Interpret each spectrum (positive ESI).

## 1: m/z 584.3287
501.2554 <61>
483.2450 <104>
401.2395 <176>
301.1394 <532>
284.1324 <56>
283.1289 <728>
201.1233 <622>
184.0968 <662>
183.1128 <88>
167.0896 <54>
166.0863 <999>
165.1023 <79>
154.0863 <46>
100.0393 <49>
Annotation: Likely formula C27H45N5O9 ([M+H]+, ion C27H46N5O9+). RT = 3.1 min.
Assigned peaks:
100.0393: C4H6NO2+
154.0863: C8H12NO2+
165.1023: C9H13N2O+
166.0863: C9H12NO2+
183.1128: C9H15N2O2+
184.0968: C9H14NO3+
201.1233: C9H17N2O3+
283.1289: C13H19N2O5+
301.1394: C13H21N2O6+
401.2395: C18H33N4O6+
483.2450: C22H35N4O8+
501.2554: C22H37N4O9+ (loss of C5H9N)

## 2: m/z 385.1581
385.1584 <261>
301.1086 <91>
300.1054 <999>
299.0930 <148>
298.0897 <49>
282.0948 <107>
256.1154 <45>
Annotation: Ranked ion formulas (unconfirmed): C21H25N2O3S+ 0.54. Top candidate: [M+H]+ of C21H24N2O3S. Under C21H25N2O3S+: peaks explained: 300.1054 C17H18NO2S+, 298.0897 C17H16NO2S+, 282.0948 C17H16NOS+, 256.1154 C16H18NS+. RT = 3.0 min

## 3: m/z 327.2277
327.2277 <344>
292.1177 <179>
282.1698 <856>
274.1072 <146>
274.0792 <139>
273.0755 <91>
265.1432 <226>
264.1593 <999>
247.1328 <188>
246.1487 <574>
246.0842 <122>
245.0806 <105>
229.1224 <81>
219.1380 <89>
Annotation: Ion formula probably C17H31N2O4+. RT = 3.5 min.
Assigned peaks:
219.1380: C14H19O2+
246.1487: C15H20NO2+ (loss of C2H11NO2)
264.1593: C15H22NO3+ (loss of C2H9NO)
282.1698: C15H24NO4+ (loss of C2H7N)
327.2277: precursor

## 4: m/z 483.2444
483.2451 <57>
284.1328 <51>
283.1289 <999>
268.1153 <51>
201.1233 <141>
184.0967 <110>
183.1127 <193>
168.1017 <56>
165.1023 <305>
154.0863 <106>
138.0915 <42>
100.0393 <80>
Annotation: Ion formula probably C22H35N4O8+. RT = 3.9 min.
Assigned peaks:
100.0393: C4H6NO2+
138.0915: C8H12NO+
154.0863: C8H12NO2+
165.1023: C9H13N2O+
168.1017: C9H14NO2+
183.1127: C9H15N2O2+
184.0967: C9H14NO3+
201.1233: C9H17N2O3+
283.1289: C13H19N2O5+
483.2451: precursor

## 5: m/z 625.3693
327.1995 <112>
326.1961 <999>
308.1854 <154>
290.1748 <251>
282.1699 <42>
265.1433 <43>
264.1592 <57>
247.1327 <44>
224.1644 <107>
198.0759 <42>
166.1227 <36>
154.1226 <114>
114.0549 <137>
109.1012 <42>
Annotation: Small ions: 114.0549 C5H8NO2+. Ranked ion formulas (unconfirmed): C32H53N2O10+ 0.22. RT = 3.8 min

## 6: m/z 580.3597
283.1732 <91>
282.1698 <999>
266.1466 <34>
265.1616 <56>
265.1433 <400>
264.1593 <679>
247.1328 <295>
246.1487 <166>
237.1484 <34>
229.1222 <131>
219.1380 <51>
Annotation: Ion formula probably C30H50N3O8+. RT = 3.8 min.
Assigned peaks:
219.1380: C14H19O2+
229.1222: C15H17O2+
246.1487: C15H20NO2+
247.1328: C15H19O3+
264.1593: C15H22NO3+
265.1433: C15H21O4+
282.1698: C15H24NO4+

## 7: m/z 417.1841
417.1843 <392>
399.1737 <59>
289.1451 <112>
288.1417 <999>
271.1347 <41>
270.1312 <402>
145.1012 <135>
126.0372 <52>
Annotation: Losses from the precursor: C5H7NO3 to 288.1417. Ranked ion formulas (unconfirmed): C22H29N2O4S+ 0.80. Top candidate: [M+H]+ of C22H28N2O4S. Under C22H29N2O4S+: fragments: 399.1737 C22H27N2O3S+, 288.1417 C17H22NOS+, 270.1312 C17H20NS+, 145.1012 C11H13+, 126.0372 C6H8NS+. RT = 3.1 min

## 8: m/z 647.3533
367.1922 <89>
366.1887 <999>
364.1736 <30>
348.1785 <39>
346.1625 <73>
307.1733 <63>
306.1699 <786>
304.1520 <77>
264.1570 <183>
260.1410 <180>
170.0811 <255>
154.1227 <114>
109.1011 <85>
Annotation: Small ions: 154.1227 C9H16NO+, 109.1011 C8H13+. Ranked ion formulas (unconfirmed): C34H51N2O10+ 0.08. RT = 4.0 min

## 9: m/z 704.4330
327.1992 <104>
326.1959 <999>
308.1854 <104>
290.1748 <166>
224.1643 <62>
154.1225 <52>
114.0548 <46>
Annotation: [2M+NH4]+ of C17H29NO6, probably CCC=C(C)C(O)C(C)C(=O)NCC(=O)C(C)C(O)C(C)C(=O)O. Class: Hydroxy acids and derivatives. Another ion of the same compound would help confirm this. RT = 3.8 min.
Assigned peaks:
114.0548: C5H8NO2+
154.1225: C9H16NO+
224.1643: C13H22NO2+
290.1748: C17H24NO3+
308.1854: C17H26NO4+
326.1959: C17H28NO5+

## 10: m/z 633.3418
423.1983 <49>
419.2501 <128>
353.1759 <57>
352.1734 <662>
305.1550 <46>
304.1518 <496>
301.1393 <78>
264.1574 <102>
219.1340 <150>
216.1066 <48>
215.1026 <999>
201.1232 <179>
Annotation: Likely formula C27H48N6O11 ([M+H]+, ion C27H49N6O11+). A better scan would help confirm this. RT = 3.5 min.
Possible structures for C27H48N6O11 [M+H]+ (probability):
O=C(O)CCC(=O)NCCCCCN(O)C(=O)CCC(=O)NCCCCCN(O)C(=O)CCC(=O)NCCCCC[N+](=O)[O-] (in silico), p=0.11
not listed, p=0.89
Assigned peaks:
201.1232: C9H17N2O3+
215.1026: C9H15N2O4+
219.1340: C9H19N2O4+
419.2501: C18H35N4O7+
423.1983: C17H31N2O10+

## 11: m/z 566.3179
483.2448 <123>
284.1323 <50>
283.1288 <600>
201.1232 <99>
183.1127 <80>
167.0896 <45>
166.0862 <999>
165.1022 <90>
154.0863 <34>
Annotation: Likely formula C27H40N4O8 ([M+NH4]+, ion C27H44N5O8+). A better scan would help confirm this. RT = 3.8 min.
Assigned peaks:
165.1022: C9H13N2O+
166.0862: C9H12NO2+
183.1127: C9H15N2O2+
201.1232: C9H17N2O3+
283.1288: C13H19N2O5+
483.2448: C22H35N4O8+ (loss of C5H9N)

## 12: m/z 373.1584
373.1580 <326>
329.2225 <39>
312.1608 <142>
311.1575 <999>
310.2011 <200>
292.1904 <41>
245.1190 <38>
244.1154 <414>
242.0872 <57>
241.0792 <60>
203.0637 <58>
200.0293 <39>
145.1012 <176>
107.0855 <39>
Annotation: Losses from the precursor: C5H7NO3 to 244.1154. Ranked ion formulas (unconfirmed): C20H25N2O3S+ 0.51. Top candidate: [M+H]+ of C20H24N2O3S. Under C20H25N2O3S+: main product ions: 311.1575 C19H23N2S+, 244.1154 C15H18NS+, 241.0792 C14H13N2S+, 203.0637 C11H11N2S+, 145.1012 C11H13+. RT = 3.7 min

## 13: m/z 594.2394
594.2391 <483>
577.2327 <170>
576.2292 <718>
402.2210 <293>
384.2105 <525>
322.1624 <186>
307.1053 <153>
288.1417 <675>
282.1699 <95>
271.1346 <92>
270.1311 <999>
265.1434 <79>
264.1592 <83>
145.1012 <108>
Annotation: Losses from the precursor: H2O to 576.2292. Small ions: 145.1012 C11H13+. RT = 3.1 min

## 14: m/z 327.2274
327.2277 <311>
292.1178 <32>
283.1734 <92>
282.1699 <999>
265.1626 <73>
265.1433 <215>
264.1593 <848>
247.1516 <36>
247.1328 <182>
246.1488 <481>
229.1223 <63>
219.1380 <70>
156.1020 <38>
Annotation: Ion formula probably C17H31N2O4+. RT = 3.5 min.
Assigned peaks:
219.1380: C14H19O2+
246.1488: C15H20NO2+ (loss of C2H11NO2)
264.1593: C15H22NO3+ (loss of C2H9NO)
282.1699: C15H24NO4+ (loss of C2H7N)
327.2277: precursor

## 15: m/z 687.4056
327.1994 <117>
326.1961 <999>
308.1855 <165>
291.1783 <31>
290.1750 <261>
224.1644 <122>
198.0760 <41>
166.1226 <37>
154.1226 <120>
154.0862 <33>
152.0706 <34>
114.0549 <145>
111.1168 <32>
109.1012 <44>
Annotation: Ion formula probably C34H59N2O12+. Class: Hydroxy acids and derivatives. Another ion of the same compound would help confirm this. RT = 3.9 min.
Assigned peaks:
109.1012: C8H13+
114.0549: C5H8NO2+
154.1226: C9H16NO+
198.0760: C9H12NO4+
224.1644: C13H22NO2+
290.1750: C17H24NO3+
308.1855: C17H26NO4+
326.1961: C17H28NO5+

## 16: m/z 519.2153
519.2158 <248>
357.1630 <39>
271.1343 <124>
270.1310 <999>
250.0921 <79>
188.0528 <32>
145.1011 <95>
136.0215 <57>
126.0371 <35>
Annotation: Small ions: 145.1011 C11H13+. Ranked ion formulas (unconfirmed): C26H35N2O7S+ 0.17. RT = 3.8 min

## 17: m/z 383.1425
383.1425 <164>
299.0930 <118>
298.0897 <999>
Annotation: Ion formula probably C21H23N2O3S+. RT = 3.0 min.
Assigned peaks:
298.0897: C17H16NO2S+ (loss of C4H7NO)
383.1425: precursor

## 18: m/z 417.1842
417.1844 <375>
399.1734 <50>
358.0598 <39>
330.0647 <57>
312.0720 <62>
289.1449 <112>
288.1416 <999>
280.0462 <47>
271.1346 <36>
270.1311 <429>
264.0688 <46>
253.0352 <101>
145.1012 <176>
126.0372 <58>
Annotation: Losses from the precursor: C5H7NO3 to 288.1416. Ranked ion formulas (unconfirmed): C22H29N2O4S+ 0.51. Top candidate: [M+H]+ of C22H28N2O4S. Under C22H29N2O4S+: fragment formulas: 399.1734 C22H27N2O3S+, 288.1416 C17H22NOS+, 270.1311 C17H20NS+, 264.0688 C13H14NO3S+, 145.1012 C11H13+, 126.0372 C6H8NS+. RT = 3.2 min

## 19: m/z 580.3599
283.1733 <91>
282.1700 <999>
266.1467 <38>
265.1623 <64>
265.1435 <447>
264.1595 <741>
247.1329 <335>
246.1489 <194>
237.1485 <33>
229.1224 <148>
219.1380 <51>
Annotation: Ion formula probably C30H50N3O8+. RT = 3.9 min.
Assigned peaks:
219.1380: C14H19O2+
229.1224: C15H17O2+
246.1489: C15H20NO2+
247.1329: C15H19O3+
264.1595: C15H22NO3+
265.1435: C15H21O4+
282.1700: C15H24NO4+

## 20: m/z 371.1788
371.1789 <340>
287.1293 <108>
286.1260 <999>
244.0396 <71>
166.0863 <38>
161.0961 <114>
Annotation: Likely formula C21H26N2O2S ([M+H]+, ion C21H27N2O2S+). A better scan would help confirm this. RT = 3.1 min.
Assigned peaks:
161.0961: C11H13O+
286.1260: C17H20NOS+ (loss of C4H7NO)
371.1789: precursor

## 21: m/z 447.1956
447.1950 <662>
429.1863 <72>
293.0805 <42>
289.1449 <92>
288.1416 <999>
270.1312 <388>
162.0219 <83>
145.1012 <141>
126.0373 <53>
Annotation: Ranked ion formulas (unconfirmed): C23H31N2O5S+ 0.59. Top candidate: [M+H]+ of C23H30N2O5S. Under C23H31N2O5S+: peaks explained: 429.1863 C23H29N2O4S+, 288.1416 C17H22NOS+, 270.1312 C17H20NS+, 162.0219 C5H8NO3S+, 145.1012 C11H13+, 126.0373 C6H8NS+. RT = 3.2 min

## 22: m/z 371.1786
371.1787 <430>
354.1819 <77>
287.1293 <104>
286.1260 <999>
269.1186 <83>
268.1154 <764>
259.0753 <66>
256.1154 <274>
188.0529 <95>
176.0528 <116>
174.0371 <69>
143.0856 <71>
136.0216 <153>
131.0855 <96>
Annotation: Likely formula C21H26N2O2S ([M+H]+, ion C21H27N2O2S+). RT = 3.0 min.
Assigned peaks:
131.0855: C10H11+
136.0216: C7H6NS+
143.0856: C11H11+
174.0371: C10H8NS+
176.0528: C10H10NS+
188.0529: C11H10NS+
256.1154: C16H18NS+
268.1154: C17H18NS+
286.1260: C17H20NOS+ (loss of C4H7NO)
371.1787: precursor

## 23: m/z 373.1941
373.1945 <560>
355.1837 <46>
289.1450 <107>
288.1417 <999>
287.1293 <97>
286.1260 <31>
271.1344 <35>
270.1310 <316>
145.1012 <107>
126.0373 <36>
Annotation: Ranked ion formulas (unconfirmed): C21H29N2O2S+ 0.55. Top candidate: [M+H]+ of C21H28N2O2S. Under C21H29N2O2S+: fragment formulas: 355.1837 C21H27N2OS+, 288.1417 C17H22NOS+, 270.1310 C17H20NS+, 145.1012 C11H13+. RT = 3.1 min

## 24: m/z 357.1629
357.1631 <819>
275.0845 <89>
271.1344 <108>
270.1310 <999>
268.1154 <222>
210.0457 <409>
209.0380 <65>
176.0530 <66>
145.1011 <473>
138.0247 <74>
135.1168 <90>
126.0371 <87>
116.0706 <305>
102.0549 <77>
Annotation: Ranked ion formulas (unconfirmed): C20H25N2O2S+ 0.66. Top candidate: [M+H]+ of C20H24N2O2S. Under C20H25N2O2S+: fragment formulas: 275.0845 C14H15N2O2S+, 270.1310 C17H20NS+, 268.1154 C17H18NS+, 209.0380 C9H9N2O2S+, 176.0530 C10H10NS+, 145.1011 C11H13+, 135.1168 C10H15+, 126.0371 C6H8NS+, 116.0706 C5H10NO2+, 102.0549 C4H8NO2+. RT = 3.4 min

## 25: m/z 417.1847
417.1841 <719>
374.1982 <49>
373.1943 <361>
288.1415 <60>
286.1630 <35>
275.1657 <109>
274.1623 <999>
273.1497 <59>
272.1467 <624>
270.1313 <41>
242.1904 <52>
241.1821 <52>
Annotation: Losses from the precursor: CO2 to 373.1943. Ranked ion formulas (unconfirmed): C22H29N2O4S+ 0.54. Top candidate: [M+H]+ of C22H28N2O4S. Under C22H29N2O4S+: fragment formulas: 373.1943 C21H29N2O2S+, 288.1415 C17H22NOS+, 274.1623 C17H24NS+, 272.1467 C17H22NS+, 270.1313 C17H20NS+, 242.1904 C17H24N+. RT = 3.5 min

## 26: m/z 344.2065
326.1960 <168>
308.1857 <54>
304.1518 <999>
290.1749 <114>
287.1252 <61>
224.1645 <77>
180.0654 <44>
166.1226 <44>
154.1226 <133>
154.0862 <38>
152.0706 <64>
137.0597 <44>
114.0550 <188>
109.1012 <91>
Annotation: Ion formula probably C17H30NO6+. Another ion of the same compound would help confirm this. Much of the strong signal is not assigned to this ion. RT = 3.9 min

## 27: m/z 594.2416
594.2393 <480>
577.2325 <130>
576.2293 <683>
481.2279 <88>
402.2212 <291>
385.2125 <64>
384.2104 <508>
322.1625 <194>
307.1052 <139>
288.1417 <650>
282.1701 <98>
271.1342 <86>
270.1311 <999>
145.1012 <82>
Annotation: Losses from the precursor: H2O to 576.2293. Small ions: 145.1012 C11H13+. Ranked ion formulas (unconfirmed): C29H35F3N3O7+ 0.14. RT = 3.2 min

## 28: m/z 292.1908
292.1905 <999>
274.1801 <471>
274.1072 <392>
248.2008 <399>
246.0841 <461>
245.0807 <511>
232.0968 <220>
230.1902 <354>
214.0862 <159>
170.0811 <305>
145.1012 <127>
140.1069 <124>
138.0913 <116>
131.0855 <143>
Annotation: Likely formula C17H25NO3 ([M+H]+, ion C17H26NO3+). RT = 3.4 min.
Assigned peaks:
131.0855: C10H11+
138.0913: C8H12NO+
140.1069: C8H14NO+
145.1012: C11H13+
170.0811: C8H12NO3+
230.1902: C16H24N+ (loss of CH2O3)
248.2008: C16H26NO+ (loss of CO2)
274.1801: C17H24NO2+ (loss of H2O)
292.1905: precursor

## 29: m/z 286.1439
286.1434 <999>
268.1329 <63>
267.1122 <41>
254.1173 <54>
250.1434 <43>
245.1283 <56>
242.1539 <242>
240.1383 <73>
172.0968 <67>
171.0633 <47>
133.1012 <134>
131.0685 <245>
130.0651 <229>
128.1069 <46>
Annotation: Likely formula C17H19NO3 ([M+H]+, ion C17H20NO3+). RT = 3.0 min.
Assigned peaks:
128.1069: C7H14NO+
130.0651: C9H8N+
133.1012: C10H13+
172.0968: C8H14NO3+
240.1383: C16H18NO+ (loss of CH2O2)
242.1539: C16H20NO+ (loss of CO2)
254.1173: C16H16NO2+ (loss of CH4O)
268.1329: C17H18NO2+ (loss of H2O)
286.1434: precursor

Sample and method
Source: Streptomyces sp.
Instrument: Q Exactive
Study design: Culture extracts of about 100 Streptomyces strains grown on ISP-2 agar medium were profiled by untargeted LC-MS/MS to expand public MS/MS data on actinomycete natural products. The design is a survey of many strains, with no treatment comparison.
Material: culture extract
Method: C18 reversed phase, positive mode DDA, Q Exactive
Extract: methanol
Medium: ISP-2 agar
Time: 14 days
Study: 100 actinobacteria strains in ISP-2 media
